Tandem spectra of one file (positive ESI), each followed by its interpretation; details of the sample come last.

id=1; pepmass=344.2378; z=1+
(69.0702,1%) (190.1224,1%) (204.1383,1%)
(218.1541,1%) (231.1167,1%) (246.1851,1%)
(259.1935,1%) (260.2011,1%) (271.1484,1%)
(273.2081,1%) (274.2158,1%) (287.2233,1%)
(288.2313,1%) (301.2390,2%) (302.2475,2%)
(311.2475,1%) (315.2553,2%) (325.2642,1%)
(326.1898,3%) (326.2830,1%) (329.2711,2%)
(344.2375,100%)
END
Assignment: Small ions: 69.0702 C5H9+. Elutes at 3.6 min.

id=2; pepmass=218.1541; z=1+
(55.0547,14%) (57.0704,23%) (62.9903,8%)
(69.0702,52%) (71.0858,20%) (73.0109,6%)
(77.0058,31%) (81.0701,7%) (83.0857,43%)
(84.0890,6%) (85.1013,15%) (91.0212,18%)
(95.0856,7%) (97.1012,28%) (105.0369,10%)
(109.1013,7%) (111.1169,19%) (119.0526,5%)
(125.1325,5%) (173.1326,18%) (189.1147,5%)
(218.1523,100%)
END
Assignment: Mass differences fit CH3NO to 173.1326. Small ions: 173.1326 C13H17+, 125.1325 C9H17+, 111.1169 C8H15+, 109.1013 C8H13+, 97.1012 C7H13+, 95.0856 C7H11+, 85.1013 C6H13+, 83.0857 C6H11+, 81.0701 C6H9+, 71.0858 C5H11+, 69.0702 C5H9+, 57.0704 C4H9+, 55.0547 C4H7+. Elutes at 3.5 min.

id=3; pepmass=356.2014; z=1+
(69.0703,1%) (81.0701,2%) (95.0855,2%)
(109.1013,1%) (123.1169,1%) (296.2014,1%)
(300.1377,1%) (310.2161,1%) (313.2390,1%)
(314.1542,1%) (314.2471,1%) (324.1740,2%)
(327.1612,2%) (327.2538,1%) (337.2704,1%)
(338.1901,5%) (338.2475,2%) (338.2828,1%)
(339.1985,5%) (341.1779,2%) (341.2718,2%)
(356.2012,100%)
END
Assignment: Probably not a sample metabolite as such: calcium adduct ion, CaC18H35NOCl+. Elutes at 3.5 min.

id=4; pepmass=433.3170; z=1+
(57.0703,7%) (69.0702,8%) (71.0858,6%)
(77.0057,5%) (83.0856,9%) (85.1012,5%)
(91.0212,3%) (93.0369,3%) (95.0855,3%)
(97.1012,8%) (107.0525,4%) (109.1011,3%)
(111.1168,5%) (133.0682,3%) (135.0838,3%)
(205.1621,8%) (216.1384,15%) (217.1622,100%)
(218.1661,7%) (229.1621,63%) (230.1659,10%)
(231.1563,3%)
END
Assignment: Likely formula C12H24OS ([2M+H]+, ion C24H49O2S2+). This ion alone may not settle the call. Elutes at 3.6 min.
Peak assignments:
57.0703 = C4H9+
69.0702 = C5H9+
71.0858 = C5H11+
77.0057 = C2H5OS+
83.0856 = C6H11+
85.1012 = C6H13+
97.1012 = C7H13+
111.1168 = C8H15+
205.1621 = C11H25OS+
217.1622 = C12H25OS+
229.1621 = C13H25OS+

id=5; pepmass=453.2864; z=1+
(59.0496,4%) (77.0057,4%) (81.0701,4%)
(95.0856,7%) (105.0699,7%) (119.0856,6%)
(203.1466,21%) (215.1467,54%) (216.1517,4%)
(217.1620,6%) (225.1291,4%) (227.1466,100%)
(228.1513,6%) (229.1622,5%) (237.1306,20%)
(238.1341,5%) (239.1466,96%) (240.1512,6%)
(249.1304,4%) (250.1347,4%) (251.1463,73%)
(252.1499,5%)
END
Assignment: Possibly a dimer of the ion at 227.1466. Small ions: 119.0856 C9H11+, 105.0699 C8H9+, 95.0856 C7H11+. Elutes at 3.4 min.

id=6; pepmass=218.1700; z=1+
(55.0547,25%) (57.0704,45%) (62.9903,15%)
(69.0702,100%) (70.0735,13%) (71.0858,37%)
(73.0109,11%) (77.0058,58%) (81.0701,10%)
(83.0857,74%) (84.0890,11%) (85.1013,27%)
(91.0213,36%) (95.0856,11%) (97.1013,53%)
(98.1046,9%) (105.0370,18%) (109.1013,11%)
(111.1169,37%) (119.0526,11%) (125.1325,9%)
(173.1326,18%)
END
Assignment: Small ions: 125.1325 C9H17+, 111.1169 C8H15+, 97.1013 C7H13+, 85.1013 C6H13+, 83.0857 C6H11+, 71.0858 C5H11+, 69.0702 C5H9+, 57.0704 C4H9+, 55.0547 C4H7+. Elutes at 3.5 min.

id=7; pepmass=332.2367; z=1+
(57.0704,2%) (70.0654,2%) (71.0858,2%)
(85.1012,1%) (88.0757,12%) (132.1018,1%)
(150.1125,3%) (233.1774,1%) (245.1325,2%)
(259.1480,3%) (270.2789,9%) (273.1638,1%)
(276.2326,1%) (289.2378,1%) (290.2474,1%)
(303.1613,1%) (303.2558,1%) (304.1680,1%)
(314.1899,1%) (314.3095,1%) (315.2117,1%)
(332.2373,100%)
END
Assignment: Small ions: 88.0757 C4H10NO+, 85.1012 C6H13+, 71.0858 C5H11+, 70.0654 C4H8N+, 57.0704 C4H9+. Commonly read as 70.0654 (proline immonium), though other structures fit. Elutes at 3.6 min.

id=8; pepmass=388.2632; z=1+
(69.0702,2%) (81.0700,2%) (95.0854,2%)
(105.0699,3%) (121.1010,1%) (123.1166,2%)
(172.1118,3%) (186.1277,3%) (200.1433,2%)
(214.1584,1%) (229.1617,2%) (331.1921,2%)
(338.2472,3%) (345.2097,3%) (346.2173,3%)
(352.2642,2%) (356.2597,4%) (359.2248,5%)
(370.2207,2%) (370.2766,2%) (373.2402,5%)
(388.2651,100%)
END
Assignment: Mass differences fit C3H6 to 346.2173. Small ions: 172.1118 C12H14N+, 123.1166 C9H15+, 121.1010 C9H13+, 105.0699 C8H9+, 95.0854 C7H11+, 81.0700 C6H9+, 69.0702 C5H9+. Elutes at 3.6 min.

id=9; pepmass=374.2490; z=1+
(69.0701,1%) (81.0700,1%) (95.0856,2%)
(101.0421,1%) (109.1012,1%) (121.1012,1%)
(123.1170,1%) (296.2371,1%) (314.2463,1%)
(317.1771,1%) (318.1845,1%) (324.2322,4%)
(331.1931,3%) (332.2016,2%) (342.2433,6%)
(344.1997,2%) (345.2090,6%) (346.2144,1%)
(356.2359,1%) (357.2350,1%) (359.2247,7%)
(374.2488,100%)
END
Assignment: Mass differences fit C3H6 to 332.2016. Small ions: 123.1170 C9H15+, 121.1012 C9H13+, 109.1012 C8H13+, 95.0856 C7H11+, 81.0700 C6H9+, 69.0701 C5H9+. Elutes at 3.5 min.

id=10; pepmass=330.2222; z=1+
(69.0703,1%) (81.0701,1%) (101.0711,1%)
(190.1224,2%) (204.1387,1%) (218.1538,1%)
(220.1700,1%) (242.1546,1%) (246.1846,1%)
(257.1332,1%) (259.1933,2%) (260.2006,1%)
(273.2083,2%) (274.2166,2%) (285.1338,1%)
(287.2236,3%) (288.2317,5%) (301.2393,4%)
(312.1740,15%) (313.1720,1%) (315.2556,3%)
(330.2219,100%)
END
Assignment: Small ions: 101.0711 C4H9N2O+, 81.0701 C6H9+, 69.0703 C5H9+. Elutes at 3.4 min.

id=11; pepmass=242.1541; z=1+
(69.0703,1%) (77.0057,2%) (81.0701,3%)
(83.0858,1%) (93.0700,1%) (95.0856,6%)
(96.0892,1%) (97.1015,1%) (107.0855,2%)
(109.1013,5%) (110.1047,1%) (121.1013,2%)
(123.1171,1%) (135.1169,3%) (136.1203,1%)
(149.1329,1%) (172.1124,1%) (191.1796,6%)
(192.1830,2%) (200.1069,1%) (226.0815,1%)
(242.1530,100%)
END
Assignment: Ion formula probably C16H20NO+. Elutes at 3.5 min.
Peak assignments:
69.0703 = C5H9+
81.0701 = C6H9+
83.0858 = C6H11+
93.0700 = C7H9+
95.0856 = C7H11+
97.1015 = C7H13+
107.0855 = C8H11+
109.1013 = C8H13+
121.1013 = C9H13+
123.1171 = C9H15+
135.1169 = C10H15+
149.1329 = C11H17+ (C5H3NO lost)
172.1124 = C12H14N+ (C4H6O lost)
200.1069 = C13H14NO+ (C3H6 lost)
242.1530 = C16H20NO+ (precursor)

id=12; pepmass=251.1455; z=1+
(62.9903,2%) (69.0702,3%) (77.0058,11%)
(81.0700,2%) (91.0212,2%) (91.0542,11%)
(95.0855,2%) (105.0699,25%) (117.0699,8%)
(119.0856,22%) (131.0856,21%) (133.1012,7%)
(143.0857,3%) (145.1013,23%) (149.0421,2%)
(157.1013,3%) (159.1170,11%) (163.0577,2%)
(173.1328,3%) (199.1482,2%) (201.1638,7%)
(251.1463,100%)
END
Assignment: Likely formula C15H22OS ([M+H]+, ion C15H23OS+). Elutes at 3.6 min.
Peak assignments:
62.9903 = CH3OS+
69.0702 = C5H9+
77.0058 = C2H5OS+
81.0700 = C6H9+
91.0212 = C3H7OS+
91.0542 = C7H7+
95.0855 = C7H11+
105.0699 = C8H9+
117.0699 = C9H9+
119.0856 = C9H11+
131.0856 = C10H11+
133.1012 = C10H13+
143.0857 = C11H11+
145.1013 = C11H13+
149.0421 = C9H9S+
157.1013 = C12H13+ (C3H10OS lost)
159.1170 = C12H15+ (C3H8OS lost)
163.0577 = C10H11S+ (C5H12O lost)
173.1328 = C13H17+ (C2H6OS lost)
199.1482 = C15H19+ (H4OS lost)
201.1638 = C15H21+ (H2OS lost)
251.1463 = C15H23OS+ (precursor)

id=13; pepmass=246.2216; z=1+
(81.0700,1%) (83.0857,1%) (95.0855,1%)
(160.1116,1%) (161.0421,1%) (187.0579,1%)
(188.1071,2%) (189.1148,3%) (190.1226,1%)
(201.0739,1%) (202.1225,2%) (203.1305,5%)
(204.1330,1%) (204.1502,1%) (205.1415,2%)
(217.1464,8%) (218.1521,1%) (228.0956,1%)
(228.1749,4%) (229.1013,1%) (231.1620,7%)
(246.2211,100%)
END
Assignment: Small ions: 160.1116 C11H14N+, 95.0855 C7H11+, 83.0857 C6H11+, 81.0700 C6H9+. Elutes at 3.4 min.

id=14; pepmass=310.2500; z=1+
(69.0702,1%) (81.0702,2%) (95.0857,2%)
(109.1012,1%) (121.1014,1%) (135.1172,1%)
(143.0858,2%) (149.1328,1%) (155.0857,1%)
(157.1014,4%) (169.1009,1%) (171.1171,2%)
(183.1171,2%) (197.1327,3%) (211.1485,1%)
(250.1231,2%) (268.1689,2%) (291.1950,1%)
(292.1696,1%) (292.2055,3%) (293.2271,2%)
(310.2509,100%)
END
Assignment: Small ions: 149.1328 C11H17+, 135.1172 C10H15+, 121.1014 C9H13+, 109.1012 C8H13+, 95.0857 C7H11+, 81.0702 C6H9+, 69.0702 C5H9+. Elutes at 3.4 min.

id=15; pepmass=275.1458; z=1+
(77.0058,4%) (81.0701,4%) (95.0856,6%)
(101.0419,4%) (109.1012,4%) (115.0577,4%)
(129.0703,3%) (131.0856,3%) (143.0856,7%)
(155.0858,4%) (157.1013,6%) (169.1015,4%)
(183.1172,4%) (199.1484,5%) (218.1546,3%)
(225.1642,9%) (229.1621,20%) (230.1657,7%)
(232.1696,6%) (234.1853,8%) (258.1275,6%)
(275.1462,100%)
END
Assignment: Small ions: 169.1015 C13H13+, 157.1013 C12H13+, 155.0858 C12H11+, 143.0856 C11H11+, 131.0856 C10H11+, 129.0703 C10H9+, 109.1012 C8H13+, 95.0856 C7H11+, 81.0701 C6H9+. Elutes at 3.6 min.

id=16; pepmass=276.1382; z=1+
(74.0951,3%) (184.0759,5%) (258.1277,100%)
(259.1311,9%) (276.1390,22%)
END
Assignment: Likely formula C19H17NO ([M+H]+, ion C19H18NO+). Elutes at 3.4 min.
Peak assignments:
184.0759 = C12H10NO+ (C7H8 lost)
258.1277 = C19H16N+ (H2O lost)
276.1390 = C19H18NO+ (precursor)
Candidates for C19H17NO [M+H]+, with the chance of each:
(4-methylphenyl)-phenyl-pyridin-2-ylmethanol, Cc1ccc(C(O)(c2ccccc2)c2ccccn2)cc1 12%
1,2-diphenyl-1-pyridin-2-ylethanol, OC(Cc1ccccc1)(c1ccccc1)c1ccccn1 9%
other 79%

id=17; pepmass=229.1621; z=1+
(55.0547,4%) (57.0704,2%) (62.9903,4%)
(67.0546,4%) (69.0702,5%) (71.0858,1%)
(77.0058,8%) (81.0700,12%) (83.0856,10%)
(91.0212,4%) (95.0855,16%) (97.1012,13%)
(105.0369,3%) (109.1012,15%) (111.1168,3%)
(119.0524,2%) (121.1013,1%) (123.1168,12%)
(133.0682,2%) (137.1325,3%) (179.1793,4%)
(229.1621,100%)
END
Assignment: Likely formula C13H24OS ([M+H]+, ion C13H25OS+). Elutes at 3.6 min.
Peak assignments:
55.0547 = C4H7+
57.0704 = C4H9+
62.9903 = CH3OS+
67.0546 = C5H7+
69.0702 = C5H9+
71.0858 = C5H11+
77.0058 = C2H5OS+
81.0700 = C6H9+
83.0856 = C6H11+
91.0212 = C3H7OS+
95.0855 = C7H11+
97.1012 = C7H13+
105.0369 = C4H9OS+
109.1012 = C8H13+
111.1168 = C8H15+
119.0524 = C5H11OS+
121.1013 = C9H13+
123.1168 = C9H15+
133.0682 = C6H13OS+ (C7H12 lost)
137.1325 = C10H17+ (C3H8OS lost)
179.1793 = C13H23+ (H2OS lost)
229.1621 = C13H25OS+ (precursor)

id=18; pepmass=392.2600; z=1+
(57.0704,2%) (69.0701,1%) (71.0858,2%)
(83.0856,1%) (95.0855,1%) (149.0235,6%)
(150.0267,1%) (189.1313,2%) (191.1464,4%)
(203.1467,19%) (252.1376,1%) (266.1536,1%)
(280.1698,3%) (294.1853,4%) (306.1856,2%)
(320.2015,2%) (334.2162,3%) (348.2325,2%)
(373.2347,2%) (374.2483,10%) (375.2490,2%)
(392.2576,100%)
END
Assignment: Mass differences fit H2O to 374.2483. Small ions: 95.0855 C7H11+, 83.0856 C6H11+, 71.0858 C5H11+, 69.0701 C5H9+, 57.0704 C4H9+. Elutes at 3.5 min.

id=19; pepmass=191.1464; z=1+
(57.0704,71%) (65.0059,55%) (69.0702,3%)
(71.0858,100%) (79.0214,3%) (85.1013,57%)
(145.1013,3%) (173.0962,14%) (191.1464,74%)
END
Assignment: Likely formula C10H22OS ([M+H]+, ion C10H23OS+). Elutes at 3.6 min.
Peak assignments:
57.0704 = C4H9+
65.0059 = CH5OS+
71.0858 = C5H11+
85.1013 = C6H13+
191.1464 = C10H23OS+ (precursor)

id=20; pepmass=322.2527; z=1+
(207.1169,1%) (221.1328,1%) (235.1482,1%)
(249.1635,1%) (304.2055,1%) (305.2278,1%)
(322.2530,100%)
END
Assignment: Ion formula probably C23H32N+. Elutes at 3.6 min.
Peak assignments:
207.1169 = C16H15+
221.1328 = C17H17+
235.1482 = C18H19+ (C5H13N lost)
249.1635 = C19H21+ (C4H11N lost)
305.2278 = C23H29+ (NH3 lost)
322.2530 = C23H32N+ (precursor)

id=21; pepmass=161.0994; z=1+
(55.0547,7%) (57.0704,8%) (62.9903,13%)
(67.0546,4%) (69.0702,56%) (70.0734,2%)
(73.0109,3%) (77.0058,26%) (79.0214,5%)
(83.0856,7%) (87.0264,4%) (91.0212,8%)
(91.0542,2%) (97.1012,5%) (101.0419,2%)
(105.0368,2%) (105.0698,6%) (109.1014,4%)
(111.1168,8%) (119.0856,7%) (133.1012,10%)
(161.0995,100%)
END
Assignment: Likely formula C8H16OS ([M+H]+, ion C8H17OS+). Elutes at 3.5 min.
Peak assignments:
55.0547 = C4H7+
57.0704 = C4H9+
62.9903 = CH3OS+ (C7H14 lost)
67.0546 = C5H7+ (C3H10OS lost)
69.0702 = C5H9+ (C3H8OS lost)
73.0109 = C3H5S+ (C5H12O lost)
77.0058 = C2H5OS+ (C6H12 lost)
79.0214 = C2H7OS+ (C6H10 lost)
83.0856 = C6H11+ (C2H6OS lost)
87.0264 = C4H7S+ (C4H10O lost)
91.0212 = C3H7OS+ (C5H10 lost)
97.1012 = C7H13+ (CH4OS lost)
109.1014 = C8H13+ (H4OS lost)
111.1168 = C8H15+ (H2OS lost)
161.0995 = C8H17OS+ (precursor)
Candidates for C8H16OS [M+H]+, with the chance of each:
1-sulfinyloctane, CCCCCCCC=S=O 22%
3-butyl-1-oxido-2,3,4,5-tetrahydrothiophen-1-ium, CCCCC1CC[S+]([O-])C1 4%
2,4,6-trimethylthiane 1-oxide, CC1CC(C)S(=O)C(C)C1 4%
other 70%

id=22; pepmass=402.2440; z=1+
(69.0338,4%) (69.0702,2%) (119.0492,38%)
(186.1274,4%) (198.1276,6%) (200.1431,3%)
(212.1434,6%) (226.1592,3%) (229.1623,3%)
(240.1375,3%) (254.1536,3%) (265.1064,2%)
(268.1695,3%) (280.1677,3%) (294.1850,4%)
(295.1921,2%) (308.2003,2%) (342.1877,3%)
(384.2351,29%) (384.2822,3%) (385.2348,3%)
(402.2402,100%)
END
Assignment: Candidate ion formulas, none certain: C24H36NO2S+, score 0.43. Mass differences fit H2O to 384.2351. Small ions: 69.0702 C5H9+, 69.0338 C4H5O+. Elutes at 3.5 min.

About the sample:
Source given for the study: environmental samples
Acquired on: Q Exactive
Preparation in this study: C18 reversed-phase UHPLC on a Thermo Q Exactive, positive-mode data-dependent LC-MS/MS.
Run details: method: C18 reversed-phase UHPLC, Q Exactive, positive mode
Project: EMP 500 Metabolomics
